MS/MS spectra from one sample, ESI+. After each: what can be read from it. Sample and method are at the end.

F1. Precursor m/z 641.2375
50.9318, 4 / 53.9681, 5 / 59.0609, 6 C2H7N2+ / 83.8840, 5 / 101.0711, 11 C4H9N2O+ / 165.9834, 6 / 200.2061, 6 / 210.0921, 6 C14H12NO+ / 380.9553, 6 / 402.0848, 7 C23H13N3NaO3+ / 466.2302, 7 C33H28N3+ / 534.2006, 100 / 535.2081, 12 / 566.2491, 26 / 641.2354, 75 C36H34N4NaO6+ (precursor)
-> Likely formula C36H34N4O6 ([M+Na]+, ion C36H34N4NaO6+). Likely class: Tetrapyrroles and derivatives. Another ion of the same compound would help confirm this. Estimated probability 0.82. It comes off at 5.6 min.

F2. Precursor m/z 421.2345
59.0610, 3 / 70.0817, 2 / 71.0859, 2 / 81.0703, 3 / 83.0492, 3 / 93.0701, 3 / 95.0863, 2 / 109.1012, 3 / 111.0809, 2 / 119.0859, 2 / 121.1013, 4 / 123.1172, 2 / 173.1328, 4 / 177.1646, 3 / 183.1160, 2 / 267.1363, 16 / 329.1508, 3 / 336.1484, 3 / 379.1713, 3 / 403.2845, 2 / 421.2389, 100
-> By mass alone: 173.1328 C13H17+, 123.1172 C9H15+, 121.1013 C9H13+, 119.0859 C9H11+, 111.0809 C7H11O+, 109.1012 C8H13+, 95.0863 C7H11+, 93.0701 C7H9+, 81.0703 C6H9+, 71.0859 C5H11+, 59.0610 C2H7N2+. Tentative formulas, best first: C23H29N6O2+ (82% of fragment height). It comes off at 4.1 min.

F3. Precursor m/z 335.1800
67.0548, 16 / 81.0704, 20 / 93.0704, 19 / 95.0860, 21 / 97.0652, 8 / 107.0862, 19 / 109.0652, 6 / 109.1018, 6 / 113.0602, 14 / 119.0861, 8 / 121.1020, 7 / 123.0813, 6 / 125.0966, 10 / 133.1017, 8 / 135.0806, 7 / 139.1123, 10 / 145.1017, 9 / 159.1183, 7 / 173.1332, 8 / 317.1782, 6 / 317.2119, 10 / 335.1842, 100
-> By mass alone: 173.1332 C13H17+, 145.1017 C11H13+, 139.1123 C9H15O+, 133.1017 C10H13+, 125.0966 C8H13O+, 123.0813 C8H11O+, 121.1020 C9H13+, 119.0861 C9H11+, 113.0602 C6H9O2+, 109.1018 C8H13+, 109.0652 C7H9O+, 107.0862 C8H11+, 97.0652 C6H9O+, 95.0860 C7H11+, 93.0704 C7H9+, 81.0704 C6H9+, 67.0548 C5H7+. Tentative formulas, best first: C14H27N2O7+ (87% of fragment height). It comes off at 3.4 min.

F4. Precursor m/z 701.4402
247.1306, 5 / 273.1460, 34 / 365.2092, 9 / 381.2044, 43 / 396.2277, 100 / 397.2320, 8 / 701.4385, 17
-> Tentative formulas, best first: C43H56F3N4O+ (90% of fragment height). It comes off at 4.4 min.

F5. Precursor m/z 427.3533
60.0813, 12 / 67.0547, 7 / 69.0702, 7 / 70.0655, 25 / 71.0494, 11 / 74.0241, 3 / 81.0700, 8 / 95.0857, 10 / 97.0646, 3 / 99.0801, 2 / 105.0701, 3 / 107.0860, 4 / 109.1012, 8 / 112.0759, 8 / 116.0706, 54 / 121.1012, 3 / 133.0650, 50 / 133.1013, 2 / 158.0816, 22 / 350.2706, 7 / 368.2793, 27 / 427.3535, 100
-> Precursor loses C3H9N to 368.2793. Tentative formulas, best first: C24H47N2O4+ (100% of fragment height). If right, neutral C24H46N2O4, [M+H]+. If C24H47N2O4+: main product ions: 368.2793 C21H38NO4+, 350.2706 C21H36NO3+, 158.0816 C7H12NO3+, 133.1013 C10H13+, 133.0650 C9H9O+, 121.1012 C9H13+, 116.0706 C5H10NO2+, 112.0759 C6H10NO+, 109.1012 C8H13+, 107.0860 C8H11+, 105.0701 C8H9+, 99.0801 C6H11O+, 97.0646 C6H9O+, 95.0857 C7H11+, 81.0700 C6H9+, 74.0241 C2H4NO2+, 71.0494 C4H7O+, 70.0655 C4H8N+, 69.0702 C5H9+, 67.0547 C5H7+, 60.0813 C3H10N+. It comes off at 3.6 min.

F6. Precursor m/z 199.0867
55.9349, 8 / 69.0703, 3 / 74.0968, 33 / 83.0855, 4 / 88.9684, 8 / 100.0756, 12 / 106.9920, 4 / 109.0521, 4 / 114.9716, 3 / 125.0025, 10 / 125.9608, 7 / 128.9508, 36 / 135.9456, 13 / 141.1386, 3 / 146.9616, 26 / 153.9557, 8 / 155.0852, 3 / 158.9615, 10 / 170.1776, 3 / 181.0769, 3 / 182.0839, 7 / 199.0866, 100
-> Likely formula C12H10N2O ([M+H]+, ion C12H11N2O+). It comes off at 3.4 min.

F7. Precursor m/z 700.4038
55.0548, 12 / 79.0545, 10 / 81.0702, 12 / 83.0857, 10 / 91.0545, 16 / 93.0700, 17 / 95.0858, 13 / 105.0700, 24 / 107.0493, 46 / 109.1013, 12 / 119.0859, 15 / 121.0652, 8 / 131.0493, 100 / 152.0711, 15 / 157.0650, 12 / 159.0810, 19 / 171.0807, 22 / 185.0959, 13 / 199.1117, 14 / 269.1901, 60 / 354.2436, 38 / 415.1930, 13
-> By mass alone: 152.0711 C8H10NO2+, 121.0652 C8H9O+, 119.0859 C9H11+, 109.1013 C8H13+, 105.0700 C8H9+, 95.0858 C7H11+, 93.0700 C7H9+, 91.0545 C7H7+, 83.0857 C6H11+, 81.0702 C6H9+, 79.0545 C6H7+, 55.0548 C4H7+. Possible markers: 91.0545 (benzyl or tropylium). Tentative formulas, best first: C39H58NO10+ (96% of fragment height). It comes off at 3.6 min.

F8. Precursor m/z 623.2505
59.0611, 7 C2H7N2+ / 80.9481, 4 / 95.0859, 6 C7H11+ / 184.8900, 6 / 477.2286, 19 / 478.2316, 6 / 491.2036, 50 C27H29N3O6+• / 501.2271, 6 / 536.2430, 100 / 537.2455, 11 / 563.2314, 6 C33H31N4O5+ (C2H4O2 lost) / 623.2502, 72 C35H35N4O7+ (precursor)
-> Tentative composition C35H35N4O7+. Another ion of the same compound would help confirm this. Estimated probability 0.51. It comes off at 5.3 min.

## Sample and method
Source given for the study: environmental samples
MS platform: Q Exactive
Preparation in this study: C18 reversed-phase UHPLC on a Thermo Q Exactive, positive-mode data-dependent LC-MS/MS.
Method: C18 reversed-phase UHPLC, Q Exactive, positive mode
Title: EMP 500 Metabolomics
